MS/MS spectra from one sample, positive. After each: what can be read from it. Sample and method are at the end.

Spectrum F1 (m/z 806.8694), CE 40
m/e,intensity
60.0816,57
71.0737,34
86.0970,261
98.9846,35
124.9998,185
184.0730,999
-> Low-mass fragments fit 86.0970 C5H12N+, 60.0816 C3H10N+. The spectrum may be mixed. Observed at 379 s.

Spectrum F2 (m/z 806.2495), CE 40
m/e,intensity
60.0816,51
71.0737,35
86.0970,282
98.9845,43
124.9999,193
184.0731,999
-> Low-mass fragments fit 86.0970 C5H12N+, 60.0816 C3H10N+. The spectrum may be mixed. Observed at 379 s.

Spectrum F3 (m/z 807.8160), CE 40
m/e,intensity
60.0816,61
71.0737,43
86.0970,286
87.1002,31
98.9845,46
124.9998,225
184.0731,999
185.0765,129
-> Low-mass fragments fit 86.0970 C5H12N+, 60.0816 C3H10N+. The spectrum may be mixed. Observed at 379 s.

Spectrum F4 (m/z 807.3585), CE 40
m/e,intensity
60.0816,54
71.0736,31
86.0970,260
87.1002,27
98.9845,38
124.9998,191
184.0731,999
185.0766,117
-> Low-mass fragments fit 86.0970 C5H12N+, 60.0816 C3H10N+. The spectrum may be mixed. Observed at 380 s.

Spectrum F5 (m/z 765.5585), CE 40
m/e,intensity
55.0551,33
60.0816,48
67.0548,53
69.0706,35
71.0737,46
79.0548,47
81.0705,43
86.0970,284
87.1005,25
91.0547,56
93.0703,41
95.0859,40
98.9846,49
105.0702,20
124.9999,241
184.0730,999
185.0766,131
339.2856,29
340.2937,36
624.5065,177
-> Likely the lipid PC O-36:6 (C44H78NO7P, [M+H]+). What was isolated is the M+1 isotope of that ion. The spectrum may be mixed. Observed at 380 s.

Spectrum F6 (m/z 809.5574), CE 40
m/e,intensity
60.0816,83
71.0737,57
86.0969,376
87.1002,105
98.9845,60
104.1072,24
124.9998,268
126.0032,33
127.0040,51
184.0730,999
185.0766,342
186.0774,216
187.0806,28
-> Low-mass fragments fit 127.0040 C5H3O4+, 86.0969 C5H12N+, 60.0816 C3H10N+. The spectrum may be mixed. Observed at 381 s.

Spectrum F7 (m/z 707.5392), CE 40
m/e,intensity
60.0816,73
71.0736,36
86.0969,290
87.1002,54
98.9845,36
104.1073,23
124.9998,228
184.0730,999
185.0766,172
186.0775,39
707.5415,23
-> Likely the lipid PC 30:0 (C38H76NO8P, [M+H]+). What was isolated is the M+1 isotope of that ion. Observed at 381 s.

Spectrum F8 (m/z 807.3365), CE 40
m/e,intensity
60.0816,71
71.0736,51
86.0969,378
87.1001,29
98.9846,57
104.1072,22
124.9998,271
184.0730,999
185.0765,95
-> Low-mass fragments fit 86.0969 C5H12N+, 60.0816 C3H10N+. The spectrum may be mixed. Observed at 381 s.

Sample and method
Organism or sample type: Mus musculus
Acquired on: Thermo Q Exactive Plus Orbitrap
Genotype: Fgf21 floxed control (wild type)
Method: positive ion mode, reversed phase C18
Treatment: transverse aortic constriction
Time: 3 days post-surgery
Material: heart
Sample metadata: timepoint: 3 Days
Project: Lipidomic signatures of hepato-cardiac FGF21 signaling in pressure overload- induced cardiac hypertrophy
